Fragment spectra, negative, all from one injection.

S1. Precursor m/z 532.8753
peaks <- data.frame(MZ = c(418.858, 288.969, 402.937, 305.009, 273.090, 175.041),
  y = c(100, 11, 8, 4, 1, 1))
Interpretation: Reads as inorganic or metal-containing ion. A better scan would help confirm this. Estimated probability 0.78. It comes off at 10.0 min. Energy setting: 35.

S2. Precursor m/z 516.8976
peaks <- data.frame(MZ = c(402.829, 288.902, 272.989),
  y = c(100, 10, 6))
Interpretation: Reads as inorganic or metal-containing ion. A better scan would help confirm this. Estimated probability 0.78. It comes off at 9.9 min. Energy setting: 35.

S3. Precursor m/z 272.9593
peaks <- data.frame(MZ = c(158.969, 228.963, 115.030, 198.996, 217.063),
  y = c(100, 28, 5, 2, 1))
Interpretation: Reads as inorganic or metal-containing ion. Estimated probability 0.65. It comes off at 10.0 min. Energy setting: 35.

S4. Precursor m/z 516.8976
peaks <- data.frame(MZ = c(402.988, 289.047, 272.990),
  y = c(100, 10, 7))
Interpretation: Reads as inorganic or metal-containing ion. A better scan would help confirm this. Estimated probability 0.78. It comes off at 10.0 min. Energy setting: 35.

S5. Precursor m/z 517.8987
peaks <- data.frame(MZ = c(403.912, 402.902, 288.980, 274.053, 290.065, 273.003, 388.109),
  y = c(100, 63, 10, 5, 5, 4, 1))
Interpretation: Reads as inorganic or metal-containing ion. Estimated probability 0.65. It comes off at 9.9 min. Energy setting: 35.

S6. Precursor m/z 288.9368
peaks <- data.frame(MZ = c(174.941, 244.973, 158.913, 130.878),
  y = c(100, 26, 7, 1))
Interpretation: Reads as inorganic or metal-containing ion. Estimated probability 0.65. It comes off at 9.9 min. Energy setting: 35.

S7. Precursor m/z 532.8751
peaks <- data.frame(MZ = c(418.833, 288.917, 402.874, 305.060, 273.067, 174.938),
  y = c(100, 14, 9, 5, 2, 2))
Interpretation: Reads as inorganic or metal-containing ion. A better scan would help confirm this. Estimated probability 0.78. It comes off at 9.9 min. Energy setting: 35.

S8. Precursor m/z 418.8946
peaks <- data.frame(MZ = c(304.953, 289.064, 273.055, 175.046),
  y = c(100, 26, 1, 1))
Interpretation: Reads as inorganic or metal-containing ion. A better scan would help confirm this. Estimated probability 0.78. It comes off at 10.0 min. Energy setting: 35.

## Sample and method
Listed for the study as a whole: Petroselinum crispum, blank sample
Acquired on: LTQ-FT (Thermo Fisher Scientific)
This injection: treatment: greenhouse grown, 34S labeled; cultivar: Paramount; organism: Petroselinum crispum
Project: LC-MS analysis of parsley
